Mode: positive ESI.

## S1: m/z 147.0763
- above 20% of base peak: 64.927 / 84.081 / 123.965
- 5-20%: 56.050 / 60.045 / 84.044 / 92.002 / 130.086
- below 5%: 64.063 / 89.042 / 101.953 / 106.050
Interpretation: Ion formula C5H11N2O3+; adduct and structure open. Much of the strong signal is not assigned to this ion. The spectrum may be mixed. It comes off at 1166 s. Collision energy 53.

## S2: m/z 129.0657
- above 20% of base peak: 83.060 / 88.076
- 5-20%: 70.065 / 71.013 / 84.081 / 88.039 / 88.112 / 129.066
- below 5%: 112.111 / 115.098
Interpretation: Likely formula C5H8N2O2 ([M+H]+, ion C5H9N2O2+). Much of the strong signal is not assigned to this ion. It comes off at 1166 s. Collision energy 53.

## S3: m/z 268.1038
- above 20% of base peak: 136.062 [C5H6N5+ protonated adenine]
- 5-20%: 119.036 [C5H3N4+] / 137.047 [C5H5N4O+] / 268.105 [precursor]
- below 5%: 64.057 / 93.898 / 94.040 / 142.073
Interpretation: Likely Adenosine, Nc1ncnc2c1ncn2C1OC(CO)C(O)C1O (C10H13N5O4, [M+H]+). Confidence 0.84. It comes off at 1176 s. Collision energy 53.
Structure candidates for C10H13N5O4 [M+H]+, most likely first: Adenosine, Nc1ncnc2c1ncn2C1OC(CO)C(O)C1O 0.84 | other 0.16

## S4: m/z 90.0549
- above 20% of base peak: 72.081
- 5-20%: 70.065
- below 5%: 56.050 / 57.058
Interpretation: Ion formula C3H8NO2+; adduct and structure open. Much of the strong signal is not assigned to this ion. The spectrum may be mixed. It comes off at 1169 s. Collision energy 53.

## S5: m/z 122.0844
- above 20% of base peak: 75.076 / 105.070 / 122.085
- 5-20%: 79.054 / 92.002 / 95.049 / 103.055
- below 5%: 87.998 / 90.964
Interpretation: By mass alone: 79.054 C6H7+. No formula scored well. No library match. The spectrum may be mixed. It comes off at 1176 s. Collision energy 53.

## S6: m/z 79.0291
- above 20% of base peak: 52.019 [C3H2N+]
- 5-20%: 53.003 / 57.844 / 59.971 / 65.622 / 67.231 / 79.029 [precursor]
Interpretation: Likely formula C4H2N2 ([M+H]+, ion C4H3N2+). Confidence 0.80. It comes off at 1176 s. Collision energy 53.
Structure candidates for C4H2N2 [M+H]+, most likely first: fumaronitrile, N#CC=CC#N 0.13 | 2,6-diazabicyclo[2.2.0]hexa-1(6),2,4-triene, c1nc2ncc1-2 0.03 | other 0.84

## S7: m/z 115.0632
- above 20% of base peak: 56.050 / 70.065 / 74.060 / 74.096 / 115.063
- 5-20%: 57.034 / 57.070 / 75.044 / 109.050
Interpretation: By mass alone: 75.044 C3H7O2+, 74.060 C3H8NO+, 70.065 C4H8N+, 57.070 C4H9+, 57.034 C3H5O+, 56.050 C3H6N+. Commonly read as 70.065 (proline immonium), though other structures fit. No formula scored well. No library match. The spectrum may be mixed. It comes off at 1173 s. Collision energy 53.

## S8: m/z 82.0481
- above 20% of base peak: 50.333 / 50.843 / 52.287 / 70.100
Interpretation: Ion formula C4H5N2+; adduct and structure open. What was isolated is the M+1 isotope of that ion. It comes off at 1172 s. Collision energy 53.

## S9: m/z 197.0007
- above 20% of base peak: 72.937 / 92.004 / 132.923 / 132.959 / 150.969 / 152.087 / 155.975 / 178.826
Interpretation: Likely inorganic or metal-containing ion. Confidence 0.65. It comes off at 1172 s. Collision energy 53.

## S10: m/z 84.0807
- above 20% of base peak: 56.050 [C3H6N+] / 84.081 [precursor]
- 5-20%: 61.987
Interpretation: Likely formula C5H9N ([M+H]+, ion C5H10N+). Confidence 0.71. The spectrum may be mixed. It comes off at 1166 s. Collision energy 53.
Structure candidates for C5H9N [M+H]+, most likely first: Pentanenitrile, CCCCC#N 0.08 | 2-Methylbutyronitrile, CCC(C)C#N 0.06 | other 0.86

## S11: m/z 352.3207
- above 20% of base peak: 67.054 [C5H7+] / 72.081 [C4H10N+] / 90.092 [C4H12NO+] / 352.322 [precursor]
- 5-20%: 55.055 [C4H7+] / 57.058 / 70.065 [C4H8N+] / 79.054 [C6H7+] / 81.070 [C6H9+] / 91.054 [C7H7+] / 95.086 [C7H11+] / 114.066 / 268.052 / 279.988
- below 5%: 69.070 [C5H9+] / 223.836 / 226.888 / 323.941
Interpretation: [M+H]+ of C22H41NO2; a weak lead is 2-(dimethylamino)ethyl (9Z,12Z)-octadeca-9,12-dienoate, CCCCCC=CCC=CCCCCCCCC(=O)OCCN(C)C or something close to it. Confidence 0.55. It comes off at 1176 s. Collision energy 53.
Structure candidates for C22H41NO2 [M+H]+, most likely first: 2-(dimethylamino)ethyl (9Z,12Z)-octadeca-9,12-dienoate, CCCCCC=CCC=CCCCCCCCC(=O)OCCN(C)C 0.55 | N-(1-hydroxybutan-2-yl)octadeca-9,12-dienamide, CCCCCC=CCC=CCCCCCCCC(=O)NC(CC)CO 0.05 | other 0.40

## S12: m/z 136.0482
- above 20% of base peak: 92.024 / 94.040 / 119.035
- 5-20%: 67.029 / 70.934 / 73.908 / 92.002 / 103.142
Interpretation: Ion formula C4H7N3NaO+; adduct and structure open. Another ion of the same compound would help confirm this. The spectrum may be mixed. It comes off at 1169 s. Collision energy 53.

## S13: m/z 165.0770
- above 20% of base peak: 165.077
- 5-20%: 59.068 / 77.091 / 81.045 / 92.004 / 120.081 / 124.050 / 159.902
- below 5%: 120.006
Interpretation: Ion formula C7H9N4O+; adduct and structure open. This scan alone may not settle the call. It comes off at 1172 s. Collision energy 53.

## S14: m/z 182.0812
- above 20% of base peak: 87.006 / 91.054 [C7H7+] / 95.049 [C6H7O+] / 112.087 / 119.050 [C8H7O+] / 123.044 [C7H7O2+] / 136.076 [C8H10NO+] / 141.114
- 5-20%: 56.042 / 116.057
Interpretation: [M+H]+ of C9H11NO3; probably Tyrosine, NC(Cc1ccc(O)cc1)C(=O)O or a near isomer. Likely class: Carboxylic acids and derivatives. Confidence 0.85. It comes off at 1170 s. Collision energy 53.
Structure candidates for C9H11NO3 [M+H]+, most likely first: Tyrosine, NC(Cc1ccc(O)cc1)C(=O)O 0.43 | other 0.57

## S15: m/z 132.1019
- above 20% of base peak: 86.096 [C5H12N+]
- 5-20%: 69.070 [C5H9+] / 90.055 [C3H8NO2+] / 132.102 [precursor]
- below 5%: 86.060 [C4H8NO+] / 87.044
Interpretation: [M+H]+ of C6H13NO2; a weak lead is Isoleucine, CCC(C)C(N)C(=O)O or something close to it. Confidence 0.53. It comes off at 1165 s. Collision energy 53.
Structure candidates for C6H13NO2 [M+H]+, most likely first: Isoleucine, CCC(C)C(N)C(=O)O 0.34 | Leucine, CC(C)CC(N)C(=O)O 0.09 | Norleucine, CCCCC(N)C(=O)O 0.03 | other 0.54

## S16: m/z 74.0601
- above 20% of base peak: 56.050 [C3H6N+] / 57.034 [C3H5O+] / 57.045 / 57.070 / 74.060 [precursor]
- 5-20%: 52.307 / 53.305 / 58.686 / 68.668
Interpretation: Likely formula C3H7NO ([M+H]+, ion C3H8NO+). Confidence 0.91. The spectrum may be mixed. It comes off at 1172 s. Collision energy 53.
Structure candidates for C3H7NO [M+H]+, most likely first: Aminoacetone, CC(=O)CN 0.42 | Acetone oxime, CC(C)=NO 0.06 | N-Methylacetamide, CNC(C)=O 0.03 | 3-Aminopropanal, NCCC=O 0.03 | other 0.46

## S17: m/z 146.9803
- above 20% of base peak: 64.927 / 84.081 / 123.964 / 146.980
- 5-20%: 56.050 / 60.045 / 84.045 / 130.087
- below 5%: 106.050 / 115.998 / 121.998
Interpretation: Likely inorganic or metal-containing ion. Confidence 0.80. The spectrum may be mixed. It comes off at 1169 s. Collision energy 53.

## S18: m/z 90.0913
- above 20% of base peak: 72.081 [C4H10N+] / 90.091 [precursor]
- 5-20%: 70.065
- below 5%: 56.050 / 57.058
Interpretation: Likely Dimethylethanolamine, CN(C)CCO (C4H11NO, [M+H]+). Likely class: Organonitrogen compounds. Confidence 0.77. The spectrum may be mixed. It comes off at 1175 s. Collision energy 53.
Structure candidates for C4H11NO [M+H]+, most likely first: Dimethylethanolamine, CN(C)CCO 0.77 | other 0.23

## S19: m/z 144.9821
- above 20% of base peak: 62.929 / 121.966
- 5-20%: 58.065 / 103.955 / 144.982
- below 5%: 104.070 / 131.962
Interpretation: Likely inorganic or metal-containing ion. Confidence 0.80. It comes off at 1175 s. Collision energy 53.

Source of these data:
Sample origin: Mus musculus
MS platform: Thermo Q Exactive Orbitrap
Time: 4 h after injection
Material: duodenum intestinal content
Treatment: intracerebroventricular leptin
Dose: 3 µg per mouse
Sample metadata: treatment group: Leptin; chromatography: HILIC; Merck SeQuant ZIC-HILIC (150 x 2.1 mm, 5 µm)
Data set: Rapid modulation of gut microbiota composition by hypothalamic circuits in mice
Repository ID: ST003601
